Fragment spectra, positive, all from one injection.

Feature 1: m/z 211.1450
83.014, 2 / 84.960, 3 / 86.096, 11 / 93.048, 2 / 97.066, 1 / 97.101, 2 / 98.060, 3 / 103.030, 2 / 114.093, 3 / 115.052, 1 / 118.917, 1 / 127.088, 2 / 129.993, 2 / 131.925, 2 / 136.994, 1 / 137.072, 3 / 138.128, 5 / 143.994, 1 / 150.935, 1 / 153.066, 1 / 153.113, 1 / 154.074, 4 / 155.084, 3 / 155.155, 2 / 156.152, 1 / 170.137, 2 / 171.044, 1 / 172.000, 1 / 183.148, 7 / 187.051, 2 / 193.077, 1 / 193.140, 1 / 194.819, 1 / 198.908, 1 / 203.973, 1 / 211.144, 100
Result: [M+H]+ of C11H18N2O2; a weak lead is Cyclo(proline-leucine), CC(C)CC1NC(=O)C2CCCN2C1=O or something close to it. Class: Carboxylic acids and derivatives. Estimated probability 0.57. Eluted at 654 s.
Peak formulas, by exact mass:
  m/z 211.144 C11H19N2O2+ precursor
  m/z 183.148 C10H19N2O+ (loss of CO)
  m/z 155.155 C9H19N2+ (loss of C2O2)
  m/z 153.066 C7H9N2O2+ (loss of C4H10)
  m/z 138.128 C9H16N+ (loss of C2H3NO2)
  m/z 137.072 C7H9N2O+ (loss of C4H10O)
  m/z 127.088 C6H11N2O+ (loss of C5H8O)
  m/z 115.052 C4H7N2O2+ (loss of C7H12)
  m/z 114.093 C6H12NO+ (loss of C5H7NO)
  m/z 98.060 C5H8NO+
  m/z 97.101 C7H13+
  m/z 97.066 C6H9O+
  m/z 86.096 C5H12N+
  m/z 83.014 C4H3O2+
Candidates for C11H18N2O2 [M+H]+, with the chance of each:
  Cyclo(proline-leucine), CC(C)CC1NC(=O)C2CCCN2C1=O: 57%
  something else: 43%

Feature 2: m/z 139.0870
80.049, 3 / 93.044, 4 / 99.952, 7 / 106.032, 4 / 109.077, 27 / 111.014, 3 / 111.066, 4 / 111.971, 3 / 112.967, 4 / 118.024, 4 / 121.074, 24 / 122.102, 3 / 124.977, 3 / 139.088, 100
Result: Likely formula C7H10N2O ([M+H]+, ion C7H11N2O+). Eluted at 656 s.

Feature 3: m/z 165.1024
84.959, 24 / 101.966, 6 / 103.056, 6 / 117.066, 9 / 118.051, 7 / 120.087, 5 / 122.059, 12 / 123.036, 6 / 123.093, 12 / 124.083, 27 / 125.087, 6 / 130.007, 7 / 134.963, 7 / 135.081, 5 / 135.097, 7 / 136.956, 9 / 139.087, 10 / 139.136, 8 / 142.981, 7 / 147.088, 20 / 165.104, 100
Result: Ion formula probably C9H13N2O+. This scan alone may not settle the call. Eluted at 660 s.

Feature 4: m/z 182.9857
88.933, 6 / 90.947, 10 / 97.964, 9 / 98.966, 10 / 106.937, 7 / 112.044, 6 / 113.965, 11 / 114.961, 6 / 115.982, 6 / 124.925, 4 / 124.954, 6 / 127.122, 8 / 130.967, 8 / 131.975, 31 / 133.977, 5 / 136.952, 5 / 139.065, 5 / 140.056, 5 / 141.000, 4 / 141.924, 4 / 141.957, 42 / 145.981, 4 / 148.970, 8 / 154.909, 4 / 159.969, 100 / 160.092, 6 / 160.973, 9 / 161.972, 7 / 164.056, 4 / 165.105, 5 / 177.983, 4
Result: Ion formula probably C9H4NaOS+. This scan alone may not settle the call. Some main peaks are unassigned, so the spectrum may be mixed. Eluted at 668 s.

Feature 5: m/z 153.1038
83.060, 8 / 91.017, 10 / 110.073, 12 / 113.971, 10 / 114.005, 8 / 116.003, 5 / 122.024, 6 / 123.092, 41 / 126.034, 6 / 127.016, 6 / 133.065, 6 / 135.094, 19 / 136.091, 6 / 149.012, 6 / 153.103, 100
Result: Composition C8H13N2O+; not identified further. This scan alone may not settle the call. Eluted at 668 s.

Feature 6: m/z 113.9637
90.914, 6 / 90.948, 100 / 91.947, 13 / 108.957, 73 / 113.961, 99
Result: Probably not a sample metabolite as such: iron adduct ion, FeC2H4NO+. This scan alone may not settle the call. Estimated probability 0.94. Eluted at 670 s.

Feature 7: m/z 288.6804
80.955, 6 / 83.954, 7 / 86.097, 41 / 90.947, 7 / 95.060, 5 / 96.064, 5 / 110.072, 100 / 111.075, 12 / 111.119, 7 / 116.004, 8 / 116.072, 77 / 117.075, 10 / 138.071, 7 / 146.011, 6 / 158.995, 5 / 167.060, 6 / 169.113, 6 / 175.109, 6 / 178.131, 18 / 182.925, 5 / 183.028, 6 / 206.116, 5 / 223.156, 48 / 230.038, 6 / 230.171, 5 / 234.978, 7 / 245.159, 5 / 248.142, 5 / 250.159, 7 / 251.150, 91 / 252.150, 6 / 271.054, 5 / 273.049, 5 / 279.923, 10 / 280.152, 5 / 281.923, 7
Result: By mass alone: 86.097 C5H12N+. Formula: undetermined. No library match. Eluted at 673 s.

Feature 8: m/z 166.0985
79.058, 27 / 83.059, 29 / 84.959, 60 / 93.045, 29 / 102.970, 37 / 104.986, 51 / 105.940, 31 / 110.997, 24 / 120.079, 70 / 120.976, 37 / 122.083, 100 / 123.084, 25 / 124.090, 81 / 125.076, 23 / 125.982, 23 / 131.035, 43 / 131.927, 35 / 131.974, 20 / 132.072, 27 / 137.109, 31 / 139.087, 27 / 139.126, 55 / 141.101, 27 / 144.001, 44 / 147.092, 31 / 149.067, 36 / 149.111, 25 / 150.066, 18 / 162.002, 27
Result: Composition C8H12N3O+; not identified further. This scan alone may not settle the call. Eluted at 677 s.

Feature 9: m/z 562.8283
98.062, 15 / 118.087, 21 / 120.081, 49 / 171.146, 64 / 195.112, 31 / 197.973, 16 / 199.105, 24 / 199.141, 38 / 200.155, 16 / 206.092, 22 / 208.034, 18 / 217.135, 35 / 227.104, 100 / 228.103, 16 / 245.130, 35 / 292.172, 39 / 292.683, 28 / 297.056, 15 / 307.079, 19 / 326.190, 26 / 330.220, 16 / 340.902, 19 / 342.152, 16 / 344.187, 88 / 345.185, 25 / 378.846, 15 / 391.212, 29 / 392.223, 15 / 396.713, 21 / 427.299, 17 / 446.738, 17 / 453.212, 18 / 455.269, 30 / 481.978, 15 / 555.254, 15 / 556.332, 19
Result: By mass alone: 120.081 C8H10N+, 118.087 C5H12NO2+. Formula: undetermined. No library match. Eluted at 678 s.

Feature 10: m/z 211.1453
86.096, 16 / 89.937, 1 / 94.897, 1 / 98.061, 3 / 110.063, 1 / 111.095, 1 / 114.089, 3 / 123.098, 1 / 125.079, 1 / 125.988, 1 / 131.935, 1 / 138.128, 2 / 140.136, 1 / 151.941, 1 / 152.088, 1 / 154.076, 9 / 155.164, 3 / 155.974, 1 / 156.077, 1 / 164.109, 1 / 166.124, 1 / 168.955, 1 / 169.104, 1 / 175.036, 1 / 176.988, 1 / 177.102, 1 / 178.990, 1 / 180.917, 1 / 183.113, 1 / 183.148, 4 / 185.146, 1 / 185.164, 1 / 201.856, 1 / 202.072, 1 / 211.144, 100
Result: Likely formula C11H18N2O2 ([M+H]+, ion C11H19N2O2+). Class: Carboxylic acids and derivatives. Estimated probability 0.87. Eluted at 686 s.
Peak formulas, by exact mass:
  m/z 211.144 C11H19N2O2+ precursor
  m/z 183.148 C10H19N2O+ (loss of CO)
  m/z 183.113 C9H15N2O2+ (loss of C2H4)
  m/z 177.102 C10H13N2O+ (loss of CH6O)
  m/z 166.124 C10H16NO+ (loss of CH3NO)
  m/z 164.109 C10H14NO+ (loss of CH5NO)
  m/z 138.128 C9H16N+ (loss of C2H3NO2)
  m/z 98.061 C5H8NO+
  m/z 86.096 C5H12N+
Candidates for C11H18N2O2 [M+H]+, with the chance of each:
  Cyclo(proline-leucine), CC(C)CC1NC(=O)C2CCCN2C1=O: 34%
  CCCCC1NC(=O)C2CCCN2C1=O: 4%
  something else: 62%

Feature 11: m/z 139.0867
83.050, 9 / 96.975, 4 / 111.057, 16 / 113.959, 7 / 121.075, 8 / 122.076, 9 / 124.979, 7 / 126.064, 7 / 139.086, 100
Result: Likely formula C7H10N2O ([M+H]+, ion C7H11N2O+). Eluted at 689 s.

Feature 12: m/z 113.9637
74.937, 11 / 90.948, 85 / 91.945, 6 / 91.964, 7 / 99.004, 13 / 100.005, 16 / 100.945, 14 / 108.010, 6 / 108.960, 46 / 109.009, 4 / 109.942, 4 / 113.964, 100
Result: Likely inorganic or metal-containing ion. Estimated probability 0.80. Eluted at 693 s.

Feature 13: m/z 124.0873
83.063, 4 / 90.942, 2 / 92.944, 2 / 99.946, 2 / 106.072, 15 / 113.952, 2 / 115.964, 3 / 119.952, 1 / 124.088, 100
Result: Composition C6H10N3+; not identified further. This scan alone may not settle the call. Eluted at 699 s.

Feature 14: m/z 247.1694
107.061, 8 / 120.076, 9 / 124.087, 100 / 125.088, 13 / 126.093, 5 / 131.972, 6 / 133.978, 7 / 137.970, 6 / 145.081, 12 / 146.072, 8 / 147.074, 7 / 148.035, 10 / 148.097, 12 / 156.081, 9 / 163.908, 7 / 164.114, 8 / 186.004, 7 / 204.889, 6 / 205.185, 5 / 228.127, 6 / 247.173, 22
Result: Ion formula probably C16H23O2+. Estimated probability 0.81. Eluted at 708 s.

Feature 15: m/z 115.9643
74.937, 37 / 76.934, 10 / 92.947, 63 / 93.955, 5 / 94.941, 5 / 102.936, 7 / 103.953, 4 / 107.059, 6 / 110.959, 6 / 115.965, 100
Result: Likely inorganic or metal-containing ion. Estimated probability 0.80. Eluted at 726 s.

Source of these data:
Source given for the study: Escherichia coli
Mass spectrometer: maXis 4G
Extract: solid-phase extraction, methanol eluate
Medium: tryptic soy broth
Material: culture supernatant
Study: AMG Bloom Attack
